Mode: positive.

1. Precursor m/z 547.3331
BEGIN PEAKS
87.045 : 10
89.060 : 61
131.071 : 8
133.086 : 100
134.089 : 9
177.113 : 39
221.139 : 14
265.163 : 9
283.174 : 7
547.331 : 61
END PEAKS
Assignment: Main product ions: 221.139 C10H21O5+, 177.113 C8H17O4+, 133.086 C6H13O3+, 89.060 C4H9O2+. [M+H]+ of C24H50O13; probably dodecaethylene glycol, OCCOCCOCCOCCOCCOCCOCCOCCOCCOCCOCCOCCO or a near isomer. Likely class: Organooxygen compounds. (p = 0.80). tR 200 s.
Ranked candidates for C24H50O13 [M+H]+: dodecaethylene glycol, OCCOCCOCCOCCOCCOCCOCCOCCOCCOCCOCCOCCO: 0.35; none of these: 0.65

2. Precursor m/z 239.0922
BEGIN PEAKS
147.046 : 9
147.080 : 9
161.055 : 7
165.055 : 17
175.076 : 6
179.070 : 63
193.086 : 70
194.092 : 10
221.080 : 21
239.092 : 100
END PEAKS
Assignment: Ion C12H15O5+, likely [M+H]+ of C12H14O5; structure open. A better scan would help confirm this. (p = 0.75). tR 200 s.
Ranked candidates for C12H14O5 [M+H]+: 3-carboxy-4-methyl-5-propylene-2-furanpropanoic acid, CC=Cc1oc(CCC(=O)O)c(C(=O)O)c1C: 0.36; 3,4-dimethyl-5-carboxyethyl-2-furanacrylic acid, Cc1c(C=CC(=O)O)oc(CCC(=O)O)c1C: 0.04; none of these: 0.60

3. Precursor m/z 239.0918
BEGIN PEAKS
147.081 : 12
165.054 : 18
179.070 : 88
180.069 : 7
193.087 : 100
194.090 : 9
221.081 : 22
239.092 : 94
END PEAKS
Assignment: Ion C12H15O5+, likely [M+H]+ of C12H14O5; structure open. (p = 0.77). tR 201 s.
Ranked candidates for C12H14O5 [M+H]+: 3-carboxy-4-methyl-5-propylene-2-furanpropanoic acid, CC=Cc1oc(CCC(=O)O)c(C(=O)O)c1C: 0.31; 3,4-dimethyl-5-carboxyethyl-2-furanacrylic acid, Cc1c(C=CC(=O)O)oc(CCC(=O)O)c1C: 0.05; none of these: 0.64

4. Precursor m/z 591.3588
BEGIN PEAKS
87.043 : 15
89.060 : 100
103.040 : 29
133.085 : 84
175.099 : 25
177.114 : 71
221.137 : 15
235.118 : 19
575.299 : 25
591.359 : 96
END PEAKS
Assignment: [M+H]+ of C26H54O14, probably HO-PEG13-OH, OCCOCCOCCOCCOCCOCCOCCOCCOCCOCCOCCOCCOCCO. tR 203 s.

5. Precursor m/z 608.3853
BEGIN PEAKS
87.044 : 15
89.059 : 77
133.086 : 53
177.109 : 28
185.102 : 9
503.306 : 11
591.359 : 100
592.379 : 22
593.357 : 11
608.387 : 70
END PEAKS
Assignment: [M+NH4]+ of C26H54O14, probably HO-PEG13-OH, OCCOCCOCCOCCOCCOCCOCCOCCOCCOCCOCCOCCOCCO. Likely class: Organooxygen compounds. (p = 0.88). tR 203 s.
Ranked candidates for C26H54O14 [M+NH4]+: HO-PEG13-OH, OCCOCCOCCOCCOCCOCCOCCOCCOCCOCCOCCOCCOCCO: 0.88; none of these: 0.12

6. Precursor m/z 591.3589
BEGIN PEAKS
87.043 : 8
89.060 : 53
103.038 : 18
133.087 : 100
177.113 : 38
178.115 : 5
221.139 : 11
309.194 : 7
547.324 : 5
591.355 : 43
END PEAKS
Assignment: [M+H]+ of C26H54O14, probably HO-PEG13-OH, OCCOCCOCCOCCOCCOCCOCCOCCOCCOCCOCCOCCOCCO. A better scan would help confirm this. (p = 0.79). tR 205 s.
Ranked candidates for C26H54O14 [M+H]+: HO-PEG13-OH, OCCOCCOCCOCCOCCOCCOCCOCCOCCOCCOCCOCCOCCO: 0.79; none of these: 0.21

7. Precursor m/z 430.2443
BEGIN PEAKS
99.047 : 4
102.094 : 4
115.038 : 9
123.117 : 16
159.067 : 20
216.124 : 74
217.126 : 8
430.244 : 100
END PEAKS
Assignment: Best ion formula, uncertain: C21H36NO8+. A better scan would help confirm this. (p = 0.70). tR 206 s.

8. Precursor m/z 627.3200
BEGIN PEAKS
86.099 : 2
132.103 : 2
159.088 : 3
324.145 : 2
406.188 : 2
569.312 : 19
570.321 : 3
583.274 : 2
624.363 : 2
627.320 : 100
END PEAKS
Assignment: Best ion formula, uncertain: C26H52NaO15+. Another ion of the same compound would help confirm this. tR 208 s.

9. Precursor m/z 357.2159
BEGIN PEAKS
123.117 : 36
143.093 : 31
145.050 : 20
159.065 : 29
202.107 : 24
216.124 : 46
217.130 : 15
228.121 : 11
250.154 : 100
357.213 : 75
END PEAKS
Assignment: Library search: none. No confident formula. Small ions: 143.093 C5H11N4O+, 123.117 C9H15+. tR 208 s.

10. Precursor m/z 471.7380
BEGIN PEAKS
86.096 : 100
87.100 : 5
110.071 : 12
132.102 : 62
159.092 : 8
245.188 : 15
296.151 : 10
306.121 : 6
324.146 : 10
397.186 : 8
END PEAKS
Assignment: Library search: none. No confident formula. Small ions: 159.092 C10H11N2+, 132.102 C6H14NO2+, 110.071 C5H8N3+, 86.096 C5H12N+. tR 209 s.

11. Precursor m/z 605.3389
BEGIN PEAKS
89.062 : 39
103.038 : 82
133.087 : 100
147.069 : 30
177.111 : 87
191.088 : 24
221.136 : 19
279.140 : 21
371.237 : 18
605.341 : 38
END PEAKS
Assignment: Best ion formula, uncertain: C26H53O15+. tR 209 s.

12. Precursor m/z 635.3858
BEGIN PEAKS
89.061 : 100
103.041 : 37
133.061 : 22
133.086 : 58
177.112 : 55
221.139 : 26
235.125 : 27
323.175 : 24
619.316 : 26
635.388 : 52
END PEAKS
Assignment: [M+H]+ of C28H58O15, probably HO-PEG14-OH, OCCOCCOCCOCCOCCOCCOCCOCCOCCOCCOCCOCCOCCOCCO. Likely class: Organooxygen compounds. (p = 0.85). tR 211 s.
Ranked candidates for C28H58O15 [M+H]+: HO-PEG14-OH, OCCOCCOCCOCCOCCOCCOCCOCCOCCOCCOCCOCCOCCOCCO: 0.85; none of these: 0.15

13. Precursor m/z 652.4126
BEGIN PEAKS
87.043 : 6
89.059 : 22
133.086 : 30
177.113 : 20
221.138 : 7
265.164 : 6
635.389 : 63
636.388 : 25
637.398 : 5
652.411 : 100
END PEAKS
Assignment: The ion is C28H62NO15+. A better scan would help confirm this. tR 212 s.

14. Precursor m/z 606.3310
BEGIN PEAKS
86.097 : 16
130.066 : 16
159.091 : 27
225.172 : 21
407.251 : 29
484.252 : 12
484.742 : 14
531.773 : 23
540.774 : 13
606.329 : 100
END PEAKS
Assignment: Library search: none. No confident formula. Small ions: 159.091 C10H11N2+, 86.097 C5H12N+. tR 212 s.

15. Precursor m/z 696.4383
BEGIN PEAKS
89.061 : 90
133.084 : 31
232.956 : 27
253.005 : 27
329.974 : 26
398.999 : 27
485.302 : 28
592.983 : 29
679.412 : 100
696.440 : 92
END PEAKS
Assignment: Main product ions: 679.412 C30H63O16+, 253.005 C3H9O13+. [M+NH4]+ of C30H62O16; probably HO-PEG15-OH, OCCOCCOCCOCCOCCOCCOCCOCCOCCOCCOCCOCCOCCOCCOCCO or a near isomer. tR 216 s.

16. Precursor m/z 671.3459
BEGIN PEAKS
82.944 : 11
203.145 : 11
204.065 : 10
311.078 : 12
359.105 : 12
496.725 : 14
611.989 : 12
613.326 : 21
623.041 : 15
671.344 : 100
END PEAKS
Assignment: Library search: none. No confident formula. tR 217 s.

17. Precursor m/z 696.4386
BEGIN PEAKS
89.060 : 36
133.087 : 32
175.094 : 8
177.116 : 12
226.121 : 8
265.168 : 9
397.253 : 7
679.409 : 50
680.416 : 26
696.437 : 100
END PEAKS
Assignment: Best ion formula, uncertain: C30H66NO16+. (p = 0.74). tR 219 s.

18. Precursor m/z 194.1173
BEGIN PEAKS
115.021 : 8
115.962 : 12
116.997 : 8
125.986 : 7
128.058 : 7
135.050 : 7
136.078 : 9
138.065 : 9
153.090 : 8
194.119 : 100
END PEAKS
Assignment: Best ion formula, uncertain: C11H16NO2+. A better scan would help confirm this. tR 221 s.

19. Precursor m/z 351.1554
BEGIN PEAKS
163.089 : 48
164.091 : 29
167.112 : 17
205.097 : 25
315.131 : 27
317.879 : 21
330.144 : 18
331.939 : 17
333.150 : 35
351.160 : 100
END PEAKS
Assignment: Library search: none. No confident formula. Precursor loses C6H10O4 to 205.097. tR 222 s.

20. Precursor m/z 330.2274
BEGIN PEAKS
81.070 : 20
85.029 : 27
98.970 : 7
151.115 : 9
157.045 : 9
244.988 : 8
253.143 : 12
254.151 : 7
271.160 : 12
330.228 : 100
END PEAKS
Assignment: Best ion formula, uncertain: C17H32NO5+. tR 222 s.

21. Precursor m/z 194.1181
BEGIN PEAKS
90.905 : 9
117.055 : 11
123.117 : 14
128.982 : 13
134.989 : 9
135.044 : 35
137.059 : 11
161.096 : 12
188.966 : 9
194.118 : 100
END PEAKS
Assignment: Fragment formulas: 137.059 C8H9O2+, 135.044 C8H7O2+, 123.117 C9H15+. Best ion formula, uncertain: C11H16NO2+. tR 223 s.

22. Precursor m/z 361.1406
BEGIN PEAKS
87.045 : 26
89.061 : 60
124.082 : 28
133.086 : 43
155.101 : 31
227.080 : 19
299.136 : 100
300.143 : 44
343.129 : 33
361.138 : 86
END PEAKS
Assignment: Best ion formula, uncertain: C18H21N2O6+. A better scan would help confirm this. tR 224 s.

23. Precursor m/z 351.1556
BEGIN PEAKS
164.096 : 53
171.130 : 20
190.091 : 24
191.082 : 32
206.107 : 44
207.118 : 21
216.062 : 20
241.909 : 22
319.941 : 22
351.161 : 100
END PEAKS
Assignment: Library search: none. No confident formula. tR 226 s.

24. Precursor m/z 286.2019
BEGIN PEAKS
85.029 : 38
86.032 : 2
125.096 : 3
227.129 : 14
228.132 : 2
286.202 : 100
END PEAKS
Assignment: The ion is C15H28NO4+. Likely class: Fatty Acyls. A better scan would help confirm this. (p = 0.98). tR 226 s.

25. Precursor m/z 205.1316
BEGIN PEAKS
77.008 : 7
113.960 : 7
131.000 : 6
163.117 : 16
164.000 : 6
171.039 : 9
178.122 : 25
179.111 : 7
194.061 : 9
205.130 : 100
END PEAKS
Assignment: The ion is C10H18N2NaO+. A better scan would help confirm this. tR 227 s.

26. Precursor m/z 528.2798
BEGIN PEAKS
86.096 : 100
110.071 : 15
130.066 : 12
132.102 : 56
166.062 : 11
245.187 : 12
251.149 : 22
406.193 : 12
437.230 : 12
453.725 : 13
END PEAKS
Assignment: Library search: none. No confident formula. Small ions: 132.102 C6H14NO2+, 130.066 C9H8N+, 110.071 C5H8N3+, 86.096 C5H12N+. tR 231 s.

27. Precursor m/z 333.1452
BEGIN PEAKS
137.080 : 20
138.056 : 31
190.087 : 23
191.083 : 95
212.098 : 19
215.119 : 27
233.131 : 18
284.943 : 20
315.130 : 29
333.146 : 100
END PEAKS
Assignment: Best ion formula, uncertain: C17H21N2O5+. A better scan would help confirm this. tR 233 s.

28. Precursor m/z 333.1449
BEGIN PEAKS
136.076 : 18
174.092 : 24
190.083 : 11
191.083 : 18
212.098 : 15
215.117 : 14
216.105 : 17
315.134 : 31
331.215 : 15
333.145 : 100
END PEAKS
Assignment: Ion C17H21N2O5+, likely [M+H]+ of C17H20N2O5; structure open. A better scan would help confirm this. (p = 0.71). tR 234 s.

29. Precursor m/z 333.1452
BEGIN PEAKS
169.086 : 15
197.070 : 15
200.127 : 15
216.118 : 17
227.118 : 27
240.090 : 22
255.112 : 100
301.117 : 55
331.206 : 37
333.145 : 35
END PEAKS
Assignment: Best ion formula, uncertain: C17H21N2O5+. A better scan would help confirm this. (p = 0.88). tR 235 s.

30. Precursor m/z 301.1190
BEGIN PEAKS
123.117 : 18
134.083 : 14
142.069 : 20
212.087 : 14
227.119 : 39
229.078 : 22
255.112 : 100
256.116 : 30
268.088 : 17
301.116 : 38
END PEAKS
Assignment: Best ion formula, uncertain: C16H17N2O4+. tR 236 s.

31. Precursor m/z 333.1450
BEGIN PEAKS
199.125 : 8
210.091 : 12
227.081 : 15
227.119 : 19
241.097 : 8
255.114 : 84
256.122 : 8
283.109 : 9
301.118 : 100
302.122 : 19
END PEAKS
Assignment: Best ion formula, uncertain: C17H21N2O5+. A better scan would help confirm this. (p = 0.88). tR 236 s.

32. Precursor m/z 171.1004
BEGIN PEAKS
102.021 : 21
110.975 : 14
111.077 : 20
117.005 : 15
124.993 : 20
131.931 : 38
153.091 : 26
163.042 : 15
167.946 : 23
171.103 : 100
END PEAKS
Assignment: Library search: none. No confident formula. Small ions: 153.091 C9H13O2+. tR 237 s.

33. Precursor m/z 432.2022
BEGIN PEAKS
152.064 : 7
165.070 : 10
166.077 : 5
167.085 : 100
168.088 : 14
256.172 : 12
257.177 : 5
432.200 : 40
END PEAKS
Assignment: Best ion formula, uncertain: C23H30NO7+. A better scan would help confirm this. (p = 0.81). tR 237 s.

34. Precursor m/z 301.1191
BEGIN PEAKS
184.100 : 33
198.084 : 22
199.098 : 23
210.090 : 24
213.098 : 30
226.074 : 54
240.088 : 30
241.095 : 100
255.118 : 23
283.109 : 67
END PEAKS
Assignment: Best ion formula, uncertain: C16H17N2O4+. Some main peaks are unassigned, so the spectrum may be mixed. tR 240 s.

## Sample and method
Source: Homo sapiens
Mass spectrometer: maXis 4G
Preparation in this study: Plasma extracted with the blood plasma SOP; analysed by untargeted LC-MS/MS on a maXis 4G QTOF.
Clinical group: healthy
Material: blood plasma
Data set: Nobel twin study blood plasma
Tags: blood, serum, twins, NAFLD, Cirrhosis
